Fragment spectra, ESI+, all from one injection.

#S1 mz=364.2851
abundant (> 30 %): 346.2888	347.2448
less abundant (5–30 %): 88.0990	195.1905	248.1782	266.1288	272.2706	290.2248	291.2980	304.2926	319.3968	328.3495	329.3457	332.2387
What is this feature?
Best ion formula, uncertain: C22H38NO3+. Observed at 11.5 min.

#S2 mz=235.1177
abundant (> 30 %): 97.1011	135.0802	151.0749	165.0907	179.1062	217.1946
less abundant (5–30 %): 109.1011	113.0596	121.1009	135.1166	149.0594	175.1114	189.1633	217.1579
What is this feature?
By mass alone: 97.1011 C7H13+. Observed at 11.5 min.

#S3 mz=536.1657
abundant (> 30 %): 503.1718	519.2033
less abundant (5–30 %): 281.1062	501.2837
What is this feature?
Reads as siloxane background ion. A better scan would help confirm this. Observed at 11.6 min.

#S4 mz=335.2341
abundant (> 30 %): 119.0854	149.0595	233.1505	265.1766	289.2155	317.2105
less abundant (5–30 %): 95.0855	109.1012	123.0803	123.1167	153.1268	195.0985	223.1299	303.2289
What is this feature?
By mass alone: 123.1167 C9H15+, 119.0854 C9H11+, 109.1012 C8H13+, 95.0855 C7H11+. Observed at 11.6 min.

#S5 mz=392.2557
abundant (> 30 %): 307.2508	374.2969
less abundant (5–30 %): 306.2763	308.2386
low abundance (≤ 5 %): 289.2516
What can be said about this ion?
Composition C21H34N3O4+; not identified further. A better scan would help confirm this. Some main peaks are unassigned, so the spectrum may be mixed. Observed at 11.7 min.

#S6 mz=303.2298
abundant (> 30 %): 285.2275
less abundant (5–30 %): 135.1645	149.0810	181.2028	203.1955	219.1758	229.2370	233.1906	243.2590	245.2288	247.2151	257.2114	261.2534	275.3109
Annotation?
Best ion formula, uncertain: C18H32NaO2+. Another ion of the same compound would help confirm this. Some main peaks are unassigned, so the spectrum may be mixed. Observed at 11.8 min.

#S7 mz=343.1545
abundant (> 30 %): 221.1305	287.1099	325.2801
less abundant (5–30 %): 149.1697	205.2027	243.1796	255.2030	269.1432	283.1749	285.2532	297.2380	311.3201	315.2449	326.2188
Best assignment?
Best ion formula, uncertain: C20H23O5+. Some main peaks are unassigned, so the spectrum may be mixed. Observed at 12.0 min.

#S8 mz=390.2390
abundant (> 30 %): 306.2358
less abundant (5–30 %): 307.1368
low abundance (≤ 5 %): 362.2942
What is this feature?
Best ion formula, uncertain: C21H32N3O4+. A better scan would help confirm this. Some main peaks are unassigned, so the spectrum may be mixed. Observed at 12.0 min.

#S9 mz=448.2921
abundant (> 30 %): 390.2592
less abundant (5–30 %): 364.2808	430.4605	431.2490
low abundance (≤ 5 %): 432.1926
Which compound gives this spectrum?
Ranked ion formulas (unconfirmed): C22H42NO8+ (51% of fragment height). Observed at 12.0 min.

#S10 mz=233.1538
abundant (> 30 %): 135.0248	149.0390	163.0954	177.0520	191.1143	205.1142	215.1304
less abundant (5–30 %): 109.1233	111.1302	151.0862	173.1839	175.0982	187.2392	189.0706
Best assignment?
Best ion formula, uncertain: C15H21O2+. A better scan would help confirm this. Some main peaks are unassigned, so the spectrum may be mixed. Observed at 12.1 min.

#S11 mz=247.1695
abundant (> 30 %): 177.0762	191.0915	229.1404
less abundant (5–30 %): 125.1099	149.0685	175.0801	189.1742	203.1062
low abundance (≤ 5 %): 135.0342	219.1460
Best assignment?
Composition C16H23O2+; not identified further. A better scan would help confirm this. Some main peaks are unassigned, so the spectrum may be mixed. Observed at 12.2 min.

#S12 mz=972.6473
abundant (> 30 %): 133.0858 [C6H13O3+]	233.1896 [C16H25O+]	277.2161 [C18H29O2+]
less abundant (5–30 %): 117.0911 [C6H13O2+]	121.0647 [C8H9O+]	131.0702 [C6H11O3+]	147.0804 [C10H11O+]	149.0959 [C10H13O+]	165.0908 [C10H13O2+]	175.0963 [C8H15O4+]	177.1118 [C8H17O4+]	259.2057 [C18H27O+]
low abundance (≤ 5 %): 163.1116 [C11H15O+]	275.2363 [C19H31O+]
What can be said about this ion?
Likely formula C48H90O18 ([M+NH4]+, ion C48H94NO18+). Observed at 12.2 min.
Possible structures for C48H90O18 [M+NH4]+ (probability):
CC(C)(C)CC(C)(C)c1ccc(OCCOCCOCCOCCOCCOCCOCCOCCOCCOCCOCCOCCOCCOCCOCCOCCOCCO)cc1: 0.20
CCCCCCCCc1ccc(OCCOCCOCCOCCOCCOCCOCCOCCOCCOCCOCCOCCOCCOCCOCCOCCOCCO)cc1: 0.18
not listed: 0.62

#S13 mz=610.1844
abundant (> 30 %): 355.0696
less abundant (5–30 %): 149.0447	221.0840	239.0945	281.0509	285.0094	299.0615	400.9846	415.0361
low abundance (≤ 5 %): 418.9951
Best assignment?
Reads as siloxane background ion. Observed at 12.2 min.

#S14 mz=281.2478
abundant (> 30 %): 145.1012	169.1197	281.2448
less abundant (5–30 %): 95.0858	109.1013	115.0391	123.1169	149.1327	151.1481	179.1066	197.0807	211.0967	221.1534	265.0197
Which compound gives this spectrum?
By mass alone: 151.1481 C11H19+, 149.1327 C11H17+, 123.1169 C9H15+, 109.1013 C8H13+, 95.0858 C7H11+. Observed at 12.2 min.

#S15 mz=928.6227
abundant (> 30 %): 121.0647 [C8H9O+]	133.0858 [C6H13O3+]	147.0803 [C10H11O+]	233.1896 [C16H25O+]	277.2160 [C18H29O2+]
less abundant (5–30 %): 117.0910 [C6H13O2+]	131.0703 [C6H11O3+]	135.0802 [C9H11O+]	149.0959 [C10H13O+]	163.1116 [C11H15O+]	165.0908 [C10H13O2+]	177.1116 [C8H17O4+]	177.1272 [C12H17O+]
low abundance (≤ 5 %): 119.0492 [C8H7O+]
Annotation?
Likely formula C46H86O17 ([M+NH4]+, ion C46H90NO17+). Observed at 12.2 min.
Possible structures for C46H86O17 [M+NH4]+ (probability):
CC(C)(C)CC(C)(C)c1ccc(OCCOCCOCCOCCOCCOCCOCCOCCOCCOCCOCCOCCOCCOCCOCCOCCO)cc1: 0.27
CCCCCCCCc1ccc(OCCOCCOCCOCCOCCOCCOCCOCCOCCOCCOCCOCCOCCOCCOCCOCCO)cc1: 0.13
not listed: 0.60

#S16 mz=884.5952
abundant (> 30 %): 133.0858 [C6H13O3+]	233.1895 [C16H25O+]	277.2159 [C18H29O2+]
less abundant (5–30 %): 121.0647 [C8H9O+]	131.0701 [C6H11O3+]	147.0802 [C10H11O+]	149.0958 [C10H13O+]	165.0907 [C10H13O2+]	175.0962 [C8H15O4+]	177.1118 [C8H17O4+]	191.1062 [C12H15O2+]	209.1167 [C12H17O3+]	259.2054 [C18H27O+]
low abundance (≤ 5 %): 117.0909 [C6H13O2+]
Annotation?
Likely formula C44H82O16 ([M+NH4]+, ion C44H86NO16+). Observed at 12.3 min.
Possible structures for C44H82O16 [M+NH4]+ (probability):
CC(C)(C)CC(C)(C)c1ccc(OCCOCCOCCOCCOCCOCCOCCOCCOCCOCCOCCOCCOCCOCCOCCO)cc1: 0.31
CCCCCCCCc1ccc(OCCOCCOCCOCCOCCOCCOCCOCCOCCOCCOCCOCCOCCOCCOCCO)cc1: 0.12
not listed: 0.57

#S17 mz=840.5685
abundant (> 30 %): 133.0858 [C6H13O3+]	233.1895 [C16H25O+]	277.2160 [C18H29O2+]
less abundant (5–30 %): 121.0647 [C8H9O+]	131.0701 [C6H11O3+]	147.0802 [C10H11O+]	149.0958 [C10H13O+]	165.0907 [C10H13O2+]	175.0963 [C8H15O4+]	177.1118 [C8H17O4+]	191.1062 [C12H15O2+]	209.1168 [C12H17O3+]	259.2053 [C18H27O+]
low abundance (≤ 5 %): 117.0909 [C6H13O2+]
What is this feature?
[M+NH4]+ of C42H78O15; a weak lead is Triton X-100.14, CC(C)(C)CC(C)(C)c1ccc(OCCOCCOCCOCCOCCOCCOCCOCCOCCOCCOCCOCCOCCOCCO)cc1 or something close to it. Observed at 12.4 min.
Possible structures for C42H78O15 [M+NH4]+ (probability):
Triton X-100.14, CC(C)(C)CC(C)(C)c1ccc(OCCOCCOCCOCCOCCOCCOCCOCCOCCOCCOCCOCCOCCOCCO)cc1: 0.35
CCCCCCCCc1ccc(OCCOCCOCCOCCOCCOCCOCCOCCOCCOCCOCCOCCOCCOCCO)cc1: 0.15
not listed: 0.50

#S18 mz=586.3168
abundant (> 30 %): 135.0804 [C9H11O+]	285.1484 [C18H21O3+]	325.1798 [C21H25O3+]	569.2894 [C36H41O6+ (loss of NH3)]
less abundant (5–30 %): 133.0649 [C9H9O+]	173.0959 [C12H13O+]	191.1066 [C12H15O2+]	419.2215 [C27H31O4+]
low abundance (≤ 5 %): 107.0492 [C7H7O+]
Best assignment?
[M+NH4]+ of C36H40O6; a weak lead is CC(C)(c1ccc(O)cc1)c1ccc(OCC(O)COc2ccc(C(C)(C)c3ccc(OCC4CO4)cc3)cc2)cc1 or something close to it. Likely class: Benzene and substituted derivatives. Observed at 12.5 min.
Possible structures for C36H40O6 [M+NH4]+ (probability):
CC(C)(c1ccc(O)cc1)c1ccc(OCC(O)COc2ccc(C(C)(C)c3ccc(OCC4CO4)cc3)cc2)cc1: 0.22
CC1(C)c2ccc(cc2)OCC(O)COc2ccc(cc2)C(C)(C)c2ccc(cc2)OCC(O)COc2ccc1cc2: 0.22
not listed: 0.56

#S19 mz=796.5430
abundant (> 30 %): 133.0858 [C6H13O3+]	233.1895 [C16H25O+]	277.2160 [C18H29O2+]
less abundant (5–30 %): 121.0647 [C8H9O+]	131.0701 [C6H11O3+]	147.0803 [C10H11O+]	149.0959 [C10H13O+]	165.0907 [C10H13O2+]	175.0963 [C8H15O4+]	177.1118 [C8H17O4+]	191.1063 [C12H15O2+]	209.1169 [C12H17O3+]	259.2053 [C18H27O+]	321.2420 [C20H33O3+]
Identity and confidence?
[M+NH4]+ of C40H74O14; a weak lead is Triton X-100.13, CC(C)(C)CC(C)(C)c1ccc(OCCOCCOCCOCCOCCOCCOCCOCCOCCOCCOCCOCCOCCO)cc1 or something close to it. Observed at 12.6 min.
Possible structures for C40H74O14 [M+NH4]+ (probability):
Triton X-100.13, CC(C)(C)CC(C)(C)c1ccc(OCCOCCOCCOCCOCCOCCOCCOCCOCCOCCOCCOCCOCCO)cc1: 0.36
CCCCCCCCc1ccc(OCCOCCOCCOCCOCCOCCOCCOCCOCCOCCOCCOCCOCCO)cc1: 0.13
not listed: 0.51

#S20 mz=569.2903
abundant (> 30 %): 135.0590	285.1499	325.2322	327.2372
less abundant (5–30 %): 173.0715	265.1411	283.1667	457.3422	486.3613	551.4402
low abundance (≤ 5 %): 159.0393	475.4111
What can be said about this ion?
Best ion formula, uncertain: C36H41O6+. A better scan would help confirm this. Some main peaks are unassigned, so the spectrum may be mixed. Observed at 12.6 min.

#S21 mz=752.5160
abundant (> 30 %): 133.0859 [C6H13O3+]	233.1897 [C16H25O+]	277.2162 [C18H29O2+]
less abundant (5–30 %): 121.0648 [C8H9O+]	131.0702 [C6H11O3+]	147.0804 [C10H11O+]	149.0959 [C10H13O+]	165.0908 [C10H13O2+]	175.0964 [C8H15O4+]	177.1119 [C8H17O4+]	191.1065 [C12H15O2+]	209.1169 [C12H17O3+]	259.2055 [C18H27O+]	321.2422 [C20H33O3+]
Identity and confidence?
[M+NH4]+ of C38H70O13; a weak lead is CC(C)(C)CC(C)(C)c1ccc(OCCOCCOCCOCCOCCOCCOCCOCCOCCOCCOCCOCCO)cc1 or something close to it. Observed at 12.7 min.
Possible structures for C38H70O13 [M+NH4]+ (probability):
CC(C)(C)CC(C)(C)c1ccc(OCCOCCOCCOCCOCCOCCOCCOCCOCCOCCOCCOCCO)cc1: 0.32
CCCCCCCCc1ccc(OCCOCCOCCOCCOCCOCCOCCOCCOCCOCCOCCOCCO)cc1: 0.17
not listed: 0.51

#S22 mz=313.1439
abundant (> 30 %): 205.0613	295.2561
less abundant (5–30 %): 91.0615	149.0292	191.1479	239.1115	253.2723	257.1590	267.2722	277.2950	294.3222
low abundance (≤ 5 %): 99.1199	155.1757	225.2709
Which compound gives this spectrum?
Composition C19H21O4+; not identified further. A better scan would help confirm this. Some main peaks are unassigned, so the spectrum may be mixed. Observed at 12.8 min.

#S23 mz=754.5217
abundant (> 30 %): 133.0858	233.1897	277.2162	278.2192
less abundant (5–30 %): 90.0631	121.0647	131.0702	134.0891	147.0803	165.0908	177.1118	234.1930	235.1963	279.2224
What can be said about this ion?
Best ion formula, uncertain: C38H74NO13+. The selected precursor is its M+2 isotope peak. Observed at 12.9 min.

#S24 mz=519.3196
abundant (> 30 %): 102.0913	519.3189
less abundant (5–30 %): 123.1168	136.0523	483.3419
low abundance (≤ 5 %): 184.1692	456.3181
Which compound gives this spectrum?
Mass differences fit HCl to 483.3419. By mass alone: 123.1168 C9H15+. Observed at 12.9 min.

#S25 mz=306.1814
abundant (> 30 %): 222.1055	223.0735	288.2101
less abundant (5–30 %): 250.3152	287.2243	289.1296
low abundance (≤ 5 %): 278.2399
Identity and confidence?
Best ion formula, uncertain: C16H24N3O3+. A better scan would help confirm this. Observed at 13.0 min.

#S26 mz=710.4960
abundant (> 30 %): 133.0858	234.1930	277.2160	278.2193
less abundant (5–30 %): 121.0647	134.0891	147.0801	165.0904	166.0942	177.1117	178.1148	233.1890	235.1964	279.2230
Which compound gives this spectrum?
Best ion formula, uncertain: C36H70NO12+. The selected precursor is its M+2 isotope peak. Observed at 13.0 min.

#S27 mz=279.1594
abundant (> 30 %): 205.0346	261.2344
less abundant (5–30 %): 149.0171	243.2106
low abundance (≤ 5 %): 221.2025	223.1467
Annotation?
Composition C16H23O4+; not identified further. A better scan would help confirm this. Some main peaks are unassigned, so the spectrum may be mixed. Observed at 13.1 min.

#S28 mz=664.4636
abundant (> 30 %): 133.0858 [C6H13O3+]	233.1897 [C16H25O+]	277.2161 [C18H29O2+]
less abundant (5–30 %): 121.0647 [C8H9O+]	131.0702 [C6H11O3+]	147.0803 [C10H11O+]	149.0959 [C10H13O+]	165.0908 [C10H13O2+]	175.0964 [C8H15O4+]	177.1118 [C8H17O4+]	191.1064 [C12H15O2+]	209.1169 [C12H17O3+]	259.2055 [C18H27O+]	321.2422 [C20H33O3+]
Identity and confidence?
[M+NH4]+ of C34H62O11; a weak lead is Oxtoxynol-10, CC(C)(C)CC(C)(C)c1ccc(OCCOCCOCCOCCOCCOCCOCCOCCOCCOCCO)cc1 or something close to it. Likely class: Benzene and substituted derivatives. Observed at 13.1 min.
Possible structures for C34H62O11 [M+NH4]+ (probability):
Oxtoxynol-10, CC(C)(C)CC(C)(C)c1ccc(OCCOCCOCCOCCOCCOCCOCCOCCOCCOCCO)cc1: 0.32
CCCCCCCCc1ccc(OCCOCCOCCOCCOCCOCCOCCOCCOCCOCCO)cc1: 0.09
CCCCCC(C)(C)c1ccc(OCCOCCOCCOCCOCCOCCOCCOCCOCCOCCO)cc1: 0.03
not listed: 0.56

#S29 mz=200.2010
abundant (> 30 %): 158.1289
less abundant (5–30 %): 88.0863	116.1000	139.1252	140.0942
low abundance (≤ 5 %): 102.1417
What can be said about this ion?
Best ion formula, uncertain: C12H26NO+. Some main peaks are unassigned, so the spectrum may be mixed. Observed at 13.1 min.

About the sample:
Source: Homo sapiens
Instrument: LTQ Orbitrap Velos
Method: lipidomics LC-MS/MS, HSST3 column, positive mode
Time: 36 h
Treatment: icMERS-CoV infection
Material: primary lung fibroblasts
Dataset: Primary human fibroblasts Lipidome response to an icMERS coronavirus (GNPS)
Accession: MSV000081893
